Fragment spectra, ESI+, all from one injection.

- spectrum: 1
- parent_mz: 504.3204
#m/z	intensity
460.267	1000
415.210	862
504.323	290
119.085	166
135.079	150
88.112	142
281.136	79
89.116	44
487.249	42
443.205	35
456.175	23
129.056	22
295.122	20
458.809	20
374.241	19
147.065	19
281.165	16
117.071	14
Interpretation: Small ions: 119.085 C9H11+, 88.112 C5H14N+. Elutes at 38 s.

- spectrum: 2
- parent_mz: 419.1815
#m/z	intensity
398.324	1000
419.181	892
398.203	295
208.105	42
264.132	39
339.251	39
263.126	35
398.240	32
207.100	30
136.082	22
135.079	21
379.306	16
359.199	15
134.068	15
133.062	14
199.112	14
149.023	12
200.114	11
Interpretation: Best ion formula, uncertain: C24H28NaO5+. Some main peaks are unassigned, so the spectrum may be mixed. Elutes at 69 s.

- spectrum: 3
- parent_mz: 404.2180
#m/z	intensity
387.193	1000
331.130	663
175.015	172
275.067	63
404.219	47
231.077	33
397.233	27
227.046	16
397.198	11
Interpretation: Reads as metal adduct ion. (p = 0.57). Elutes at 48 s.

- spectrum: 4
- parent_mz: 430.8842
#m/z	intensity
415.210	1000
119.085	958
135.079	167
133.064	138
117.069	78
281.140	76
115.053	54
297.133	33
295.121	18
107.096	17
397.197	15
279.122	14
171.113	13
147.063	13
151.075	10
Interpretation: Small ions: 119.085 C9H11+, 117.069 C9H9+, 115.053 C9H7+. Elutes at 38 s.

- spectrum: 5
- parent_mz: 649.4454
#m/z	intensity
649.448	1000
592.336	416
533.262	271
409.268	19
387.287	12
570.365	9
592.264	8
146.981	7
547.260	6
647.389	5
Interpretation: Best ion formula, uncertain: C32H66NaO11+. Another ion of the same compound would help confirm this. Elutes at 92 s.

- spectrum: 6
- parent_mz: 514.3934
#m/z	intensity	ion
514.393	1000	C25H56NO9+ (precursor)
497.368	327	C25H53O9+ (loss of NH3)
415.210	149
100.112	131
371.226	112	C16H35O9+
119.085	94	C9H11+
343.129	85
133.085	69	C6H13O3+
399.194	63
184.072	58	C9H12O4+•
177.111	49	C8H17O4+
413.193	41
215.199	33	C13H27O2+
89.060	31	C4H9O2+
497.252	27
455.215	25
456.288	24
135.079	23	C9H11O+
Interpretation: Best ion formula, uncertain: C25H56NO9+. (p = 0.81). Elutes at 57 s.

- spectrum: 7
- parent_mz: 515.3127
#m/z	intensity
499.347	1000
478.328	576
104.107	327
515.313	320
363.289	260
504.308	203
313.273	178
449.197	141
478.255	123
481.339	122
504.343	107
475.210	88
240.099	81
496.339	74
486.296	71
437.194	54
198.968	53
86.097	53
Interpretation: Small ions: 104.107 C5H14NO+, 86.097 C5H12N+. Elutes at 96 s.

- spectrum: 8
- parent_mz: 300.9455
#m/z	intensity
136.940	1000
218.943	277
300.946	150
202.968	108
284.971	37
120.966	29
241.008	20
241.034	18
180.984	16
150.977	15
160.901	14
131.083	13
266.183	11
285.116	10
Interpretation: Reads as inorganic or metal-containing ion. (p = 0.80). Elutes at 27 s.

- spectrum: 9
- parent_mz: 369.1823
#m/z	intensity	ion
313.119	1000	C17H17N2O4+ (loss of C4H8)
369.182	569	C21H25N2O4+ (precursor)
83.050	154
257.056	129	C13H9N2O4+
175.014	78
352.265	31
133.063	22
227.043	21
147.119	19
57.071	19
55.059	16
313.149	13
175.941	13
257.076	11
Interpretation: Best ion formula, uncertain: C21H25N2O4+. (p = 0.73). Elutes at 50 s.

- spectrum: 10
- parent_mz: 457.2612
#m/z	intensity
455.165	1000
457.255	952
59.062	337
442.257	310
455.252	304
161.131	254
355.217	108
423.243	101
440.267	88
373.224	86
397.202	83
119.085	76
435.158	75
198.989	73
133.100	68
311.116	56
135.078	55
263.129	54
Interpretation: Small ions: 161.131 C12H17+, 119.085 C9H11+. Elutes at 58 s.

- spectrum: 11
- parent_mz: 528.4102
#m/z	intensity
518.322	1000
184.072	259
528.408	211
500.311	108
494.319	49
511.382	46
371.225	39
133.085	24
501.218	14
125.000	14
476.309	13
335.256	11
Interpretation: Best ion formula, uncertain: C26H58NO9+. Some main peaks are unassigned, so the spectrum may be mixed. Elutes at 66 s.

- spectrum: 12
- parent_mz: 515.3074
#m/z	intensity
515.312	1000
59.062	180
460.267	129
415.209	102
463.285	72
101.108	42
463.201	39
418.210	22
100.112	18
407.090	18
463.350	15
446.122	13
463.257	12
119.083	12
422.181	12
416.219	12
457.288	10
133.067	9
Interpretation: Small ions: 101.108 C5H13N2+, 100.112 C6H14N+. Elutes at 64 s.

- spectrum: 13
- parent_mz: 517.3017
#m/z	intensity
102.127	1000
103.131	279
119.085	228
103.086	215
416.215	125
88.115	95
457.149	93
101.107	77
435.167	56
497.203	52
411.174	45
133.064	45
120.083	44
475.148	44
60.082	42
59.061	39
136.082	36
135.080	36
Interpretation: Small ions: 119.085 C9H11+, 103.086 C4H11N2O+, 102.127 C6H16N+, 101.107 C5H13N2+. Elutes at 45 s.

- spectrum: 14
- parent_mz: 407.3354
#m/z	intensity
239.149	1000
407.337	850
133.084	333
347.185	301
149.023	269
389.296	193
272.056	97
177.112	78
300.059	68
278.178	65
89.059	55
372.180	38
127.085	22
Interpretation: Best ion formula, uncertain: C22H47O6+. This scan alone may not settle the call. Elutes at 106 s.

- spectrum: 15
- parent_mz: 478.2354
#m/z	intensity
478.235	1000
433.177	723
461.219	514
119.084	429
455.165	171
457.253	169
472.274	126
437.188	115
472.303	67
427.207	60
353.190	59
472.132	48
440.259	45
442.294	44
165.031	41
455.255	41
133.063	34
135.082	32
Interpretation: Precursor loses C2H7N to 433.177. Small ions: 119.084 C9H11+. Elutes at 59 s.

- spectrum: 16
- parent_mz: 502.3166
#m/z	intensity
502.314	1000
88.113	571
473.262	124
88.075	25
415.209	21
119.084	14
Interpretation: Small ions: 88.113 C5H14N+. Formula candidates: C29H44NO6+ 0.29. Elutes at 35 s.

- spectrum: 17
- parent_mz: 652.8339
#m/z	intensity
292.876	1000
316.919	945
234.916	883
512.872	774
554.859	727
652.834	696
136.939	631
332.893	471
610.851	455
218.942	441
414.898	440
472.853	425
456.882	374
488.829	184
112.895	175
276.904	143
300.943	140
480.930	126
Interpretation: Reads as inorganic or metal-containing ion. (p = 0.80). Elutes at 25 s.

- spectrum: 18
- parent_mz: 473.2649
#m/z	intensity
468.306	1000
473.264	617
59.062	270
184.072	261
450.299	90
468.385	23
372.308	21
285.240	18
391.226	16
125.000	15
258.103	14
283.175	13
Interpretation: Best ion formula, uncertain: C22H43NaO7P+. Another ion of the same compound would help confirm this. Some main peaks are unassigned, so the spectrum may be mixed. Elutes at 66 s.

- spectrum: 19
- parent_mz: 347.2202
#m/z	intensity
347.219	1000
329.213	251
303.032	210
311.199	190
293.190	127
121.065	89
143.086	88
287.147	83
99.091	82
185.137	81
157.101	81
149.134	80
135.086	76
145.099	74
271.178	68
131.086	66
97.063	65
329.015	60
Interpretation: Precursor loses 2 H2O to 311.199. Small ions: 157.101 C12H13+, 143.086 C11H11+, 131.086 C10H11+, 121.065 C8H9O+, 99.091 C5H11N2+. Elutes at 29 s.

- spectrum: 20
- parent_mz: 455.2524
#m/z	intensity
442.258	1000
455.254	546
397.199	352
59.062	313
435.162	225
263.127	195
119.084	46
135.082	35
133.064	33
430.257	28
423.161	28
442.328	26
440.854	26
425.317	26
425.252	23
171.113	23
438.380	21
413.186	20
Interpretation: Best ion formula, uncertain: C26H35N2O5+. Another ion of the same compound would help confirm this. Elutes at 58 s.

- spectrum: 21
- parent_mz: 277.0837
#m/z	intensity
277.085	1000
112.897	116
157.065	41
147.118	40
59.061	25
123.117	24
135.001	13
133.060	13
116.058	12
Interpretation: Small ions: 123.117 C9H15+, 59.061 C2H7N2+. Elutes at 32 s.

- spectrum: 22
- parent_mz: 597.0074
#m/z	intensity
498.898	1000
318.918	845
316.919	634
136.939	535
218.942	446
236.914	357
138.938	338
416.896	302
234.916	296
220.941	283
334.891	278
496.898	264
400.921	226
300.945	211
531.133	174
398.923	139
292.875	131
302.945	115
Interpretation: Reads as inorganic or metal-containing ion. (p = 0.80). Elutes at 24 s.

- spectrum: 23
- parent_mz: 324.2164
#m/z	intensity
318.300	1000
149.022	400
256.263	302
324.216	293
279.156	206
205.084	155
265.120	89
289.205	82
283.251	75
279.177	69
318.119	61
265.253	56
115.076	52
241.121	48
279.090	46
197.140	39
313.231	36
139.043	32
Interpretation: Best ion formula, uncertain: C18H30NO4+. This scan alone may not settle the call. Some main peaks are unassigned, so the spectrum may be mixed. Elutes at 68 s.

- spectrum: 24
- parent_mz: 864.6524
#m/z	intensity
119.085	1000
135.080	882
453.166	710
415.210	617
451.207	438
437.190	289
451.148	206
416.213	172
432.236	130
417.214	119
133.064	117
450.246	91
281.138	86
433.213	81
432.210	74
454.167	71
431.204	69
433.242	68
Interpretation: Small ions: 119.085 C9H11+. Elutes at 44 s.

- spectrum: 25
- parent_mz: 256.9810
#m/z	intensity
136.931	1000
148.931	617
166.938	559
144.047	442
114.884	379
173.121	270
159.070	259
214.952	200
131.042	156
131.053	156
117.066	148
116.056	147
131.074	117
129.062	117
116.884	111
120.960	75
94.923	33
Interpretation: Reads as inorganic or metal-containing ion. (p = 0.80). Elutes at 24 s.

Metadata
Species: Mus musculus
Study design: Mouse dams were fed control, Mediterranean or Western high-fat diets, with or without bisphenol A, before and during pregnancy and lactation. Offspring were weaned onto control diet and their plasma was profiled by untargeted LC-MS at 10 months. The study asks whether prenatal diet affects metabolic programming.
Run details: treatment: maternal Western diet plus BPA; material: plasma; time: 10 months
Data set: Metabolomics Workbench ST000670 - GNPS - Exposure to high fat diets and bisphenol
